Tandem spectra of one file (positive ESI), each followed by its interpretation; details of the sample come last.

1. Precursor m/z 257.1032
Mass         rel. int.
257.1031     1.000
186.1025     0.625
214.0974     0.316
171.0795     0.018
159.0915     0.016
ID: Losses from the precursor: HNCO to 214.0974. Peaks explained: 214.0974 C12H12N3O+, 186.1025 C11H12N3+. Likely Lumiflavin, Cc1cc2nc3c(O)nc(=O)nc-3n(C)c2cc1C (C13H12N4O2, [M+H]+). Estimated probability 0.82. It comes off at 5.2 min.
Candidates for C13H12N4O2 [M+H]+, with the chance of each: 0.82 Lumiflavin, Cc1cc2nc3c(O)nc(=O)nc-3n(C)c2cc1C; 0.18 other

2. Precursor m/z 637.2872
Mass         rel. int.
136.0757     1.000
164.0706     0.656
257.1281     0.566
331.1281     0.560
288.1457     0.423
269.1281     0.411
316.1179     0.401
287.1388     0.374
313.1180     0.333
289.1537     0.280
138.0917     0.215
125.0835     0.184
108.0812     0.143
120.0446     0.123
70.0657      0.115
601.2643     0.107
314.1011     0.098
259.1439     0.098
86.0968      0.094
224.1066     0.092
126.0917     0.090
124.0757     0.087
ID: By mass alone: 138.0917 C8H12NO+, 136.0757 C8H10NO+, 108.0812 C7H10N+, 86.0968 C5H12N+, 70.0657 C4H8N+. Often a marker: 136.0757 (tyrosine immonium); isomers are possible. No formula scored well. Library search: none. It comes off at 5.3 min.

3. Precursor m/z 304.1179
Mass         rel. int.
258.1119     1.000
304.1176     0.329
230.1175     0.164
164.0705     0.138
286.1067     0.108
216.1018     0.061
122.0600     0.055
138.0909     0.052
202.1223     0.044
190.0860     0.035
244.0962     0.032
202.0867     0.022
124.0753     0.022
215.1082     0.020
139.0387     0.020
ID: Losses from the precursor: CH2O2 to 258.1119, C2H2O3 to 230.1175. Main product ions: 230.1175 C14H16NO2+, 216.1018 C13H14NO2+, 164.0705 C9H10NO2+. Likely formula C16H17NO5 ([M+H]+, ion C16H18NO5+). It comes off at 5.3 min.

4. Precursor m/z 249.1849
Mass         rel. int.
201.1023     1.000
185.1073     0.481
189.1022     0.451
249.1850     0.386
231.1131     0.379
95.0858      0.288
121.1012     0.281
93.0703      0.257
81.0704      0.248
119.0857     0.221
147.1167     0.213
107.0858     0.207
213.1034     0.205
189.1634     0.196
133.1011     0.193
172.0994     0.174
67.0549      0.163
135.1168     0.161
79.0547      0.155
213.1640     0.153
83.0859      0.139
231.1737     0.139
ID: Losses from the precursor: 2 H2O to 213.1640, C2H4O2 to 189.1634. Assigned ions: 121.1012 C9H13+, 95.0858 C7H11+, 93.0703 C7H9+, 81.0704 C6H9+. Ion formula C16H25O2+; adduct and structure open. Estimated probability 0.99. It comes off at 5.3 min.

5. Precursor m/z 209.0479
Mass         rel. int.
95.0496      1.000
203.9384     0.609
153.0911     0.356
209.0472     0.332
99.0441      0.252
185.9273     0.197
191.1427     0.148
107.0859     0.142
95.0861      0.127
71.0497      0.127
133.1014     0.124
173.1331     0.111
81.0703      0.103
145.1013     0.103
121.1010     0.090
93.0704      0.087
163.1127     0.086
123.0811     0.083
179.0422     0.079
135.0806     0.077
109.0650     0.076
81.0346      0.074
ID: Likely inorganic or metal-containing ion. This scan alone may not settle the call. Estimated probability 0.78. It comes off at 5.3 min.

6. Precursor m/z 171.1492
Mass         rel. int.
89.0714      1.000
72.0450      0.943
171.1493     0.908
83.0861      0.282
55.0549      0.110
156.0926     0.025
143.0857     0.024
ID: Main product ions: 89.0714 C3H9N2O+, 72.0450 C3H6NO+. Likely formula C9H18N2O ([M+H]+, ion C9H19N2O+). Estimated probability 0.90. It comes off at 5.3 min.
Candidates for C9H18N2O [M+H]+, with the chance of each: 0.28 3-Cyclohexyl-1,1-dimethylurea, CN(C)C(=O)NC1CCCCC1; 0.72 other

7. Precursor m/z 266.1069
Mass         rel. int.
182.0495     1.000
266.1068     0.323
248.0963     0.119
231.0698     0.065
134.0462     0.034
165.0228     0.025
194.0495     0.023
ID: Losses from the precursor: H2O to 248.0963. Likely CSc1nc(NCC=C(C)CO)c2[nH]cnc2n1 (C11H15N5OS, [M+H]+). Class: Imidazopyrimidines. Estimated probability 0.80. It comes off at 5.3 min.
Candidates for C11H15N5OS [M+H]+, with the chance of each: 0.80 CSc1nc(NCC=C(C)CO)c2[nH]cnc2n1; 0.20 other

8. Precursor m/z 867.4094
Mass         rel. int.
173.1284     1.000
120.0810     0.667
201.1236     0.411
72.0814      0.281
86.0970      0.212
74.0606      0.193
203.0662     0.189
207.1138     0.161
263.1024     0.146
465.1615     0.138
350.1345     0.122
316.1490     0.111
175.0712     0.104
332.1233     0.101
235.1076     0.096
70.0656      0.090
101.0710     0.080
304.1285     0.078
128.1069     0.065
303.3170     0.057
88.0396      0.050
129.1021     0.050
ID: By mass alone: 173.1284 C8H17N2O2+, 120.0810 C8H10N+, 86.0970 C5H12N+, 74.0606 C3H8NO+, 72.0814 C4H10N+. Often a marker: 120.0810 (phenylalanine immonium), 86.0970 (leucine or isoleucine immonium); isomers are possible. No formula scored well. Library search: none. It comes off at 5.3 min.

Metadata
Species: Nostoc sp. PCC 7120
Acquired on: Q Exactive HF
Study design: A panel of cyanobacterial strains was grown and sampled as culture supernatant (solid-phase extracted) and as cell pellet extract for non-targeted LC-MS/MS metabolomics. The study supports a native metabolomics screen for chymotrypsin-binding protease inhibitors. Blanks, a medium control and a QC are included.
Sample: material: culture supernatant (SPE); method: C18 reverse phase, positive ESI, Q Exactive HF; extract: solid-phase extraction of supernatant
Title: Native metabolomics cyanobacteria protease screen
